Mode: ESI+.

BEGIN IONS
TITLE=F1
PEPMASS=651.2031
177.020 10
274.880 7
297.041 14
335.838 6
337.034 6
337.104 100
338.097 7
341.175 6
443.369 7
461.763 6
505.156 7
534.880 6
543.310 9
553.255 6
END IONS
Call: Formula candidates: C29H35N2O15+, score 0.09. RT 1.8 min.

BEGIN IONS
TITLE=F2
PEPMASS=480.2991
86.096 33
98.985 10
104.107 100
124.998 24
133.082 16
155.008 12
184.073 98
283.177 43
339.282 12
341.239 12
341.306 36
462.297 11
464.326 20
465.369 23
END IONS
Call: Neutral losses: C2H8NO4P to 339.282. Small ions: 104.107 C5H14NO+, 86.096 C5H12N+. Commonly read as 104.107 (choline), though other structures fit. RT 6.7 min.

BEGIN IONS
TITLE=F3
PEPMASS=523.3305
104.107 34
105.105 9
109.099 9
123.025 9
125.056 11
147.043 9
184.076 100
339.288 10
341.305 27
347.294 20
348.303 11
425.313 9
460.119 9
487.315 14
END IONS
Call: Small ions: 104.107 C5H14NO+. Commonly read as 104.107 (choline), though other structures fit. RT 6.7 min.

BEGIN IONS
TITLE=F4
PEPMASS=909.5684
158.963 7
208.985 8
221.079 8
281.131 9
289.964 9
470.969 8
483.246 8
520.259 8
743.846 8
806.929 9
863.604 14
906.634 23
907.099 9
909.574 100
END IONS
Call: Unknown. RT 6.9 min.

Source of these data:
Source: Homo sapiens
MS platform: impact
Run details: material: feces; method: C18 reverse phase, ESI positive, Maxis Impact HD; clinical group: healthy; extract: ethanol-water (9:1); time: day 6
Title: Malawi Legume Study
Repository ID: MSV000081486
